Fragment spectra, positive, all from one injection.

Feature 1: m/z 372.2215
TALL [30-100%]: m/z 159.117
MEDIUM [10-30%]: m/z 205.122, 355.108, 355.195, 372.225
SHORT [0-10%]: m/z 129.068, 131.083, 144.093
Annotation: Mass differences fit NH3 to 355.195. By mass alone: 159.117 C12H15+. Ranked ion formulas (unconfirmed): C19H34NO4S+ (64% of fragment height). Retention time: 1.4 min.

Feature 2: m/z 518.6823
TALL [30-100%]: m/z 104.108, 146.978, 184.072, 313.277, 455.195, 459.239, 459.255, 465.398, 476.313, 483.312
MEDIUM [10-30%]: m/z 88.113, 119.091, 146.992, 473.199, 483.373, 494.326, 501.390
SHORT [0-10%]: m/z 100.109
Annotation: By mass alone: 104.108 C5H14NO+, 88.113 C5H14N+. Commonly read as 104.108 (choline), though other structures fit. Retention time: 1.3 min.

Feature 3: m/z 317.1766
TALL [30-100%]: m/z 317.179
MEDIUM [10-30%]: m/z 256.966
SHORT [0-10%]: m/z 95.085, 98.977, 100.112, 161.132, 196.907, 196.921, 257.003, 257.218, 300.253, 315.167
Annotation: By mass alone: 161.132 C12H17+, 100.112 C6H14N+, 95.085 C7H11+. Retention time: 1.4 min.

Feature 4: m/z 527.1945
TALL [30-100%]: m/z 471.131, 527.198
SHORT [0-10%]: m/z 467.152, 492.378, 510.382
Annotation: Ranked ion formulas (unconfirmed): C32H28N2NaO4+ (58% of fragment height). Retention time: 0.9 min.

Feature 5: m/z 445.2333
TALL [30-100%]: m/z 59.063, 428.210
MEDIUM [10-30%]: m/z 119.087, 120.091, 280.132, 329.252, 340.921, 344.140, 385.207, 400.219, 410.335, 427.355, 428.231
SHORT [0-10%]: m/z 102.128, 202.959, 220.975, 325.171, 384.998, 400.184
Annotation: Mass differences fit NH3 to 428.210. By mass alone: 102.128 C6H16N+. Retention time: 0.9 min.

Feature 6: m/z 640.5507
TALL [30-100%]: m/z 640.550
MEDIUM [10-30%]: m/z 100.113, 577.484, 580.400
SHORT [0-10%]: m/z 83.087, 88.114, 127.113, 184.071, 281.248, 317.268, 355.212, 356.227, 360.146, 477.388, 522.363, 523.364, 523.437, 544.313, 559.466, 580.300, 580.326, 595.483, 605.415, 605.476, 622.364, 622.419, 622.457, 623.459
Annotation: Best ion formula, uncertain: C38H74NO6+. Estimated probability 0.52. Retention time: 1.8 min.
Annotated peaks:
100.113: C6H14N+
281.248: C18H33O2+
317.268: C18H37O4+
523.437: C32H59O5+ loss of C6H15NO
577.484: C36H65O5+ loss of C2H9NO
640.550: C38H74NO6+ precursor

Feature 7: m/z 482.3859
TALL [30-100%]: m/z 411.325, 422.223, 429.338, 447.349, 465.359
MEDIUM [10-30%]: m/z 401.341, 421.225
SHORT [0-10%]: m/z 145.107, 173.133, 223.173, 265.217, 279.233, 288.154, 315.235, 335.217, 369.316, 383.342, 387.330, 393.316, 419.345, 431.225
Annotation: C28H52NO5+; most likely C28H48O5 as [M+NH4]+. No structure assigned. Estimated probability 0.82. Retention time: 0.8 min.
Annotated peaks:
173.133: C13H17+
265.217: C17H29O2+
279.233: C18H31O2+
369.316: C26H41O+ loss of C2H11NO4
393.316: C28H41O+ loss of H11NO4
401.341: C27H45O2+ loss of CH7NO3
411.325: C28H43O2+ loss of H9NO3
429.338: C28H45O3+ loss of 2 H2O + NH3
447.349: C28H47O4+ loss of H2O + NH3
465.359: C28H49O5+ loss of NH3

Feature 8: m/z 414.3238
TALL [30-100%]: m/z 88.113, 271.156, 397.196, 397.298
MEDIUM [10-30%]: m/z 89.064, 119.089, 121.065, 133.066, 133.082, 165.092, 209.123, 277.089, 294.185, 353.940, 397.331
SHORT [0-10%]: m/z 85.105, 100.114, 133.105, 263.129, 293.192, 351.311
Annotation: Best ion formula, uncertain: C23H44NO5+. A better scan would help confirm this. Estimated probability 0.57. Retention time: 1.5 min.
Annotated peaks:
121.065: C8H9O+
133.066: C9H9O+
165.092: C10H13O2+
271.156: C14H23O5+ loss of C9H21N
397.298: C23H41O5+ loss of NH3

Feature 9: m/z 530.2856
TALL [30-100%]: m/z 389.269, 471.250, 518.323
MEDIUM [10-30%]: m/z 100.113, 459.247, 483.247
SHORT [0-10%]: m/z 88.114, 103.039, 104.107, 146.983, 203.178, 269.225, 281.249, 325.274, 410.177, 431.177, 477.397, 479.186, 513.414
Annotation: Mass differences fit C2H8NO4P to 389.269. By mass alone: 104.107 C5H14NO+, 103.039 C4H7O3+, 100.113 C6H14N+. Retention time: 1.4 min.

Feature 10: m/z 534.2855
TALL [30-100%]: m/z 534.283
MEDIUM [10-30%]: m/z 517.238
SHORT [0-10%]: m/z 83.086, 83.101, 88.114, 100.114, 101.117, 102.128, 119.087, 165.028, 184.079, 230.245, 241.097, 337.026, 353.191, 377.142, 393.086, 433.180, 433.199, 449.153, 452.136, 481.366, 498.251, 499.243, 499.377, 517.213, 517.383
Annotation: By mass alone: 102.128 C6H16N+, 83.086 C6H11+. Retention time: 0.9 min.

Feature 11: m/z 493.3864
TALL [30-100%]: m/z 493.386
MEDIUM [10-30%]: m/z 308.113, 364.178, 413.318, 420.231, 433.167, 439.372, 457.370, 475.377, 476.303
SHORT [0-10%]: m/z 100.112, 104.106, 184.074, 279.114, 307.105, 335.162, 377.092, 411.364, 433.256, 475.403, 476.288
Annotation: Mass differences fit H2O to 475.377. By mass alone: 100.112 C6H14N+. Retention time: 1.3 min.

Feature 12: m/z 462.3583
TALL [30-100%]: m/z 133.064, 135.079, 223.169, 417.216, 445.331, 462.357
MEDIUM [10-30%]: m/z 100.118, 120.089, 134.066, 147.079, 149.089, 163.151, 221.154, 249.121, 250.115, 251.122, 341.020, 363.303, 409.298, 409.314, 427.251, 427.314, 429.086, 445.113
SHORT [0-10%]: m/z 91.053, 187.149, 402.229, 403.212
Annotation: Best ion formula, uncertain: C28H48NO4+. Retention time: 1.2 min.

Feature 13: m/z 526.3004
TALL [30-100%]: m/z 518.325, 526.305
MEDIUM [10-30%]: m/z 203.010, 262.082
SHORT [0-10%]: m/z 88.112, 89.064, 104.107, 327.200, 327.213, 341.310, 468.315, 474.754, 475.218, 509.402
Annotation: By mass alone: 104.107 C5H14NO+, 88.112 C5H14N+. Retention time: 1.5 min.

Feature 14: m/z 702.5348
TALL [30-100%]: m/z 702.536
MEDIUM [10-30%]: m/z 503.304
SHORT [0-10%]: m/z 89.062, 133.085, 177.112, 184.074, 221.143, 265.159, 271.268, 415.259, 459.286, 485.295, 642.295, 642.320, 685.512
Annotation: Best ion formula, uncertain: C35H76NO12+. Estimated probability 0.64. Retention time: 1.9 min.
Chance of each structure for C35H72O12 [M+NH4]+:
13% CCCCCCCCCCCCCOCCOCCOCCOCCOCCOCCOCCOCCOCCOCCOCCO
8% CCCCCCCCCCCC(C)OCCOCCOCCOCCOCCOCCOCCOCCOCCOCCOCCO (in silico)
79% other
Annotated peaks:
133.085: C6H13O3+
177.112: C8H17O4+
184.074: C9H12O4+•
265.159: C19H21O+
503.304: C22H47O12+ loss of C13H29N
685.512: C35H73O12+ loss of NH3
702.536: C35H76NO12+ precursor

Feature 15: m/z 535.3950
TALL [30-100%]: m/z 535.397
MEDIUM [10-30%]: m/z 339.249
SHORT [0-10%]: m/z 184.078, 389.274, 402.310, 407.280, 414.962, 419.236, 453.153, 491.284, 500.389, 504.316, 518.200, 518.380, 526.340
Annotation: C30H56NaO6+; most likely C30H56O6 as [M+Na]+. No structure assigned. Another ion of the same compound would help confirm this. Estimated probability 0.80. Retention time: 1.3 min.
Annotated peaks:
339.249: C18H36NaO4+ loss of C12H20O2
407.280: C22H40NaO5+ loss of C8H16O
535.397: C30H56NaO6+ precursor

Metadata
Sample origin: Rattus norvegicus
Sample metadata: method: RP LC-QTOF; material: plasma
Study: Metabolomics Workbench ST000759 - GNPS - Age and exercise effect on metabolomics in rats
